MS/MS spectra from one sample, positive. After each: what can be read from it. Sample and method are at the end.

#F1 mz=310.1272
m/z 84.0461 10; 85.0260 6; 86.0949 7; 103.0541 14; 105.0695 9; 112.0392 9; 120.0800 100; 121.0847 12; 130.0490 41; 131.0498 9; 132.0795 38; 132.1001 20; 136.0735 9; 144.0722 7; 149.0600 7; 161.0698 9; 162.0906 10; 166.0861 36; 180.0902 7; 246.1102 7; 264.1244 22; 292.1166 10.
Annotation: Ion formula probably C15H20NO6+. This scan alone may not settle the call. Elutes at 30 s.
Chance of each structure for C15H21NO7 [M+H-H2O]+: O=CC(NC(Cc1ccccc1)C(=O)O)C(O)C(O)C(O)CO: 20%; something else: 80%

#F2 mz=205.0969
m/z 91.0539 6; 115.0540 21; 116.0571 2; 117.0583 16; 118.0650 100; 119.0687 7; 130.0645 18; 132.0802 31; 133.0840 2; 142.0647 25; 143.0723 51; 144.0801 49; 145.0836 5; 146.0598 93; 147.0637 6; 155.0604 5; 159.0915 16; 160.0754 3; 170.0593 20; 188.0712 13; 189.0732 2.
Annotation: Peaks explained: 146.0598 C9H8NO+, 144.0801 C10H10N+, 142.0647 C10H8N+, 132.0802 C9H10N+, 118.0650 C8H8N+, 115.0540 C9H7+. Likely Tryptophan, NC(Cc1c[nH]c2ccccc12)C(=O)O (C11H12N2O2, [M+H]+). Likely class: Indoles and derivatives. Elutes at 53 s.
Chance of each structure for C11H12N2O2 [M+H]+: Tryptophan, NC(Cc1c[nH]c2ccccc12)C(=O)O: 72%; something else: 28%

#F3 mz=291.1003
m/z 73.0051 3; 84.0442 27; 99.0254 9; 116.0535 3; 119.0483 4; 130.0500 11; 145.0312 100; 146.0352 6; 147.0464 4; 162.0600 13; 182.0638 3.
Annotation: Fragment formulas: 162.0600 C6H12NO2S+, 145.0312 C6H9O2S+, 130.0500 C5H8NO3+, 99.0254 C5H7S+, 84.0442 C4H6NO+. Tentatively CC=CSCC(NC(=O)CCC(N)C(=O)O)C(=O)O (C11H18N2O5S, [M+H]+). Likely class: Carboxylic acids and derivatives. Elutes at 61 s.
Chance of each structure for C11H18N2O5S [M+H]+: CC=CSCC(NC(=O)CCC(N)C(=O)O)C(=O)O: 64%; something else: 36%

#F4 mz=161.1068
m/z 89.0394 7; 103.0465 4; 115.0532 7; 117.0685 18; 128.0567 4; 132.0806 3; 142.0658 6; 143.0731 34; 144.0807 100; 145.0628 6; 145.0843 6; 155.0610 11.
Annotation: Fragments: 144.0807 C10H10N+, 117.0685 C9H9+, 89.0394 C7H5+. Likely Tryptamine, NCCc1c[nH]c2ccccc12 (C10H12N2, [M+H]+). Likely class: Indoles and derivatives. Elutes at 81 s.
Chance of each structure for C10H12N2 [M+H]+: Tryptamine, NCCc1c[nH]c2ccccc12: 81%; something else: 19%

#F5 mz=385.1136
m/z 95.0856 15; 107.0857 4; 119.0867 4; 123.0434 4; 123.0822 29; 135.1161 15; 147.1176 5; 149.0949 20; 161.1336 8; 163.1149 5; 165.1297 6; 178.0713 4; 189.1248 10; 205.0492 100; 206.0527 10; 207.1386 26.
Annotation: Fragment formulas: 207.1386 C13H19O2+, 205.0492 C11H9O4+, 123.0822 C8H11O+. Ion formula probably C17H21O10+. Elutes at 189 s.

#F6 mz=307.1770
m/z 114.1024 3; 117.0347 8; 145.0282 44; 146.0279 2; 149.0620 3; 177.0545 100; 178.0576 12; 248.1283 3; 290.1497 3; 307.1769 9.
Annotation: Likely Feruloyl agmatine, COc1cc(C=CC(=O)NCCCCNC(=N)N)ccc1O (C15H22N4O3, [M+H]+). Likely class: Cinnamic acids and derivatives. This scan alone may not settle the call. Elutes at 190 s.
Chance of each structure for C15H22N4O3 [M+H]+: Feruloyl agmatine, COc1cc(C=CC(=O)NCCCCNC(=N)N)ccc1O: 76%; something else: 24%

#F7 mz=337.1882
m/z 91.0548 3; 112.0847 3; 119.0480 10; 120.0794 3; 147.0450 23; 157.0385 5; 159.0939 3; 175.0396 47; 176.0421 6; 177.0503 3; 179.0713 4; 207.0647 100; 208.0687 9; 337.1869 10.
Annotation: Fragment formulas: 207.0647 C11H11O4+, 175.0396 C10H7O3+, 147.0450 C9H7O2+. Tentatively Sinapoylagmatine, COc1cc(C=CC(=O)NCCCCN=C(N)N)cc(OC)c1O (C16H24N4O4, [M+H]+). Likely class: Cinnamic acids and derivatives. Elutes at 198 s.
Chance of each structure for C16H24N4O4 [M+H]+: Sinapoylagmatine, COc1cc(C=CC(=O)NCCCCN=C(N)N)cc(OC)c1O: 66%; something else: 34%

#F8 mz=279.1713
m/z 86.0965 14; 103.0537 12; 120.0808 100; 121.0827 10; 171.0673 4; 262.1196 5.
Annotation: Peaks explained: 120.0808 C8H10N+, 103.0537 C8H7+, 86.0965 C5H12N+. Tentatively H-Phe-Leu-OH, CC(C)CC(NC(=O)C(N)Cc1ccccc1)C(=O)O or a related isomer (C15H22N2O3, [M+H]+). Likely class: Carboxylic acids and derivatives. Elutes at 209 s.

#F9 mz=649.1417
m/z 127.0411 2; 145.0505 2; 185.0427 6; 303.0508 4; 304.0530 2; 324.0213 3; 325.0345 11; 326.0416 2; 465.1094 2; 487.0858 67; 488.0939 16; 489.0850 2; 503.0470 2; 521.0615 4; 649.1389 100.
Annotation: Tentatively q-Gal-glu, O=c1c(OC2OC(CO)C(O)C(O)C2O)c(-c2ccc(O)c(O)c2)oc2cc(OC3OC(CO)C(O)C(O)C3O)cc(O)c12 or a related isomer (C27H30O17, [M+Na]+). Likely class: Flavonoids. Elutes at 211 s.

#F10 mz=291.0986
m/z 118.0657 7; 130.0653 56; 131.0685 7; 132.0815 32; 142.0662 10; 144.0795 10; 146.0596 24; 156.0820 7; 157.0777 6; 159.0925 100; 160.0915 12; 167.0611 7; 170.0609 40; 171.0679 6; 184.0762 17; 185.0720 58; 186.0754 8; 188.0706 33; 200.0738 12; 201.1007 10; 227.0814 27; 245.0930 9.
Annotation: Main product ions: 185.0720 C11H9N2O+, 159.0925 C10H11N2+, 130.0653 C9H8N+. Tentatively Malonyltryptophan, O=C(O)CC(=O)NC(Cc1c[nH]c2ccccc12)C(=O)O (C14H14N2O5, [M+H]+). Elutes at 213 s.
Chance of each structure for C14H14N2O5 [M+H]+: Malonyltryptophan, O=C(O)CC(=O)NC(Cc1c[nH]c2ccccc12)C(=O)O: 66%; something else: 34%

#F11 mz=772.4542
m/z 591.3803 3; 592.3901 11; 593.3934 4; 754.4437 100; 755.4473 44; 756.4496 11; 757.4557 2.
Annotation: Peaks explained: 754.4437 C39H64NO13+, 592.3901 C33H54NO8+. Ion C39H66NO14+, likely [M+H]+ of C39H65NO14; structure open. Elutes at 226 s.

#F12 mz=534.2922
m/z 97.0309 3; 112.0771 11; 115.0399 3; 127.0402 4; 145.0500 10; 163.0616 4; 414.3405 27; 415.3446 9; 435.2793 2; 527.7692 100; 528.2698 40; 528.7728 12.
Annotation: Ion formula probably C25H44NO11+. Much of the strong signal is not assigned to this ion. Elutes at 242 s.

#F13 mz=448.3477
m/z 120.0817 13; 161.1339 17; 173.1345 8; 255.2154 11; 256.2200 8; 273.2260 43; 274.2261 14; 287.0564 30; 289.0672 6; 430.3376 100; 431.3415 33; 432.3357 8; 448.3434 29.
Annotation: Fragment formulas: 161.1339 C12H17+, 120.0817 C8H10N+. Composition C27H46NO4+; not identified further. Elutes at 247 s.

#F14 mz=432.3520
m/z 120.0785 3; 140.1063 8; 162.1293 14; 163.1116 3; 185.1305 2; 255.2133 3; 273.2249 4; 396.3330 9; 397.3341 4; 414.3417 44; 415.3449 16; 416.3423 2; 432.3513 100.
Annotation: Composition C27H46NO3+; not identified further. This scan alone may not settle the call. Elutes at 250 s.

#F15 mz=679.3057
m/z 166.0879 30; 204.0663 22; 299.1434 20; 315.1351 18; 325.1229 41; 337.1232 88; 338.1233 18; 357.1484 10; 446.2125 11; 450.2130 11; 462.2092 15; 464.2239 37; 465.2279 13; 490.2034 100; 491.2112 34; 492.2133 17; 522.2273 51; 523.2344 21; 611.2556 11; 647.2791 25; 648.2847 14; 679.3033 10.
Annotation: Fragments: 204.0663 C11H10NO3+, 166.0879 C9H12NO2+. Tentatively Hv-NCC-1, COC(=O)C1C(=O)c2c([nH]c(Cc3[nH]c(C=O)c(C)c3CCO)c2C)C1c1[nH]c(CC2NC(=O)C(C(O)CO)=C2C)c(C)c1CCC(=O)O (C35H42N4O10, [M+H]+). Likely class: Tetrapyrroles and derivatives. Elutes at 258 s.
Chance of each structure for C35H42N4O10 [M+H]+: Hv-NCC-1, COC(=O)C1C(=O)c2c([nH]c(Cc3[nH]c(C=O)c(C)c3CCO)c2C)C1c1[nH]c(CC2NC(=O)C(C(O)CO)=C2C)c(C)c1CCC(=O)O: 65%; something else: 35%

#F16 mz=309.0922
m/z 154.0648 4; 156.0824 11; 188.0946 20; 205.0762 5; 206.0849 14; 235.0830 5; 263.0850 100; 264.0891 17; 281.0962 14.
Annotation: Peaks explained: 205.0762 C14H9N2+, 156.0824 C11H10N+, 154.0648 C11H8N+. Composition C17H13N2O4+; not identified further. Elutes at 275 s.

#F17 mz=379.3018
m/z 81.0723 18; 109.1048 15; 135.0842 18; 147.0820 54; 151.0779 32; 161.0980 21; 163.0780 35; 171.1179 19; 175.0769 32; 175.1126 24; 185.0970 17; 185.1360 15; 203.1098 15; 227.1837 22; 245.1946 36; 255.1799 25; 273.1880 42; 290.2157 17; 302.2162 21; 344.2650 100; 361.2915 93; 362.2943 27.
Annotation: Assigned ions: 175.1126 C12H15O+, 175.0769 C11H11O2+, 171.1179 C13H15+, 147.0820 C10H11O+. Ion formula probably C22H39N2O3+. Elutes at 321 s.

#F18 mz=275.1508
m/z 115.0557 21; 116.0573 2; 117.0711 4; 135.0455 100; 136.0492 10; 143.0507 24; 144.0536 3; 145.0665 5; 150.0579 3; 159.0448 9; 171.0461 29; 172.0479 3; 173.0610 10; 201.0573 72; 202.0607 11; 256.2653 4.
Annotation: Ion formula probably C16H20NO3+. What was isolated is the M+1 isotope of that ion. Elutes at 351 s.

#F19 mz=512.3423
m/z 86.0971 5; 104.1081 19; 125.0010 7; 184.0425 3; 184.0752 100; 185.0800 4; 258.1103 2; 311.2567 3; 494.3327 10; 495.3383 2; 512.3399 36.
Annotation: Main product ions: 125.0010 C2H6O4P+, 104.1081 C5H14NO+, 86.0971 C5H12N+. Tentatively the lipid LPC 16:0;O (C24H50NO8P, [M+H]+). Elutes at 352 s.

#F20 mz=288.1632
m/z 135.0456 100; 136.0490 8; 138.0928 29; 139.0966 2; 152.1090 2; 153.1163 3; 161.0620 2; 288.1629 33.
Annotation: Tentatively Piperanine, O=C(C=CCCc1ccc2c(c1)OCO2)N1CCCCC1 (C17H21NO3, [M+H]+). This scan alone may not settle the call. Elutes at 357 s.
Chance of each structure for C17H21NO3 [M+H]+: Piperanine, O=C(C=CCCc1ccc2c(c1)OCO2)N1CCCCC1: 70%; something else: 30%

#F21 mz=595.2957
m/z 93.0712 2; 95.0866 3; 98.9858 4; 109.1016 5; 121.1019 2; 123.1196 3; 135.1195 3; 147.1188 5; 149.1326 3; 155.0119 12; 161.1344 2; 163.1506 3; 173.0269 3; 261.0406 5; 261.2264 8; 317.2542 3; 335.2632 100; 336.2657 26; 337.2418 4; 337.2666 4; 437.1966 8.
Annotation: Composition C27H48O12P+; not identified further. This scan alone may not settle the call. Elutes at 378 s.

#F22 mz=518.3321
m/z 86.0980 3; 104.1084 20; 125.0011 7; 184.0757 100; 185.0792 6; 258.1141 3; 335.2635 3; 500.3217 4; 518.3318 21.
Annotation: Main product ions: 184.0757 C12H10NO+, 104.1084 C5H14NO+. Ion C26H49NO7P+, likely [M+H]+ of C26H48NO7P; structure open. Likely class: Glycerophospholipids. Elutes at 390 s.

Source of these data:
Source given for the study: food metagenome
Acquired on: maXis
Preparation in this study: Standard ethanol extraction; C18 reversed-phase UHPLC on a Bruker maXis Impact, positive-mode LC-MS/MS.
Study design: Untargeted metabolomics of diverse complex food samples, including condiments, sauces, spices and sweeteners, extracted with ethanol. The study is a survey of food chemistry with no designed group comparison.
Sample: extract: ethanol; method: C18 RP-UHPLC, positive mode, maXis Impact
Data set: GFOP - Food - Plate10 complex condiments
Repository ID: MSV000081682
